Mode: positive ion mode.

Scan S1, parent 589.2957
180.100 = 0.45; 181.104 = 0.05; 297.123 = 0.05 (C17H17N2O3+); 299.137 = 1.00; 300.140 = 0.19; 301.151 = 0.09 (C12H21N4O5+); 303.167 = 0.17 (C12H23N4O5+); 304.168 = 0.04; 464.214 = 0.20 (C26H30N3O5+); 465.216 = 0.07
Assignment: [M+H]+ of C33H40N4O6; a weak lead is C=CC1=C(C)C(Cc2[nH]c(Cc3[nH]c(C=C4NC(=O)C(C)=C4CC)c(C)c3CCC(=O)O)c(CCC(=O)O)c2C)NC1=O or something close to it. Class: Tetrapyrroles and derivatives. Estimated probability 0.51. Eluted at 6.9 min.

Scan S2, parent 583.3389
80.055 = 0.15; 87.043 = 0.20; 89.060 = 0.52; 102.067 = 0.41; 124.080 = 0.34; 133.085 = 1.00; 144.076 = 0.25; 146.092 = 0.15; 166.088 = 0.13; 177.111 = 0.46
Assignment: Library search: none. No confident formula. Fragments with one fitting formula: 144.076 C5H10N3O2+, 89.060 C4H9O2+, 87.043 C4H7O2+. Eluted at 5.0 min.

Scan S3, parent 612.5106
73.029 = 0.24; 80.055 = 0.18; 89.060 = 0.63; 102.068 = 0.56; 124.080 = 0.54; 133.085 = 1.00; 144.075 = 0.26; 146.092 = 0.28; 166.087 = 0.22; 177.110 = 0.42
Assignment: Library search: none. No confident formula. Fragments with one fitting formula: 89.060 C4H9O2+, 73.029 C3H5O2+. Eluted at 5.1 min.

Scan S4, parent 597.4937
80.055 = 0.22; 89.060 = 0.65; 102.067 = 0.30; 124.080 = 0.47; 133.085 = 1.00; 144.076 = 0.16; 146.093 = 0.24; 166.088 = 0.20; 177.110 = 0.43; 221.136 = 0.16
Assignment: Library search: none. No confident formula. Fragments with one fitting formula: 89.060 C4H9O2+. Eluted at 5.0 min.

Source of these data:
Source: Homo sapiens
Instrument: impact
Material: feces
Clinical group: Crohn's disease
Treatment: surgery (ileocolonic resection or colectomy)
Data set: SEED Grants - IBD Fecal
Keywords: GNPS, IBD, Fecal, Metabolomics
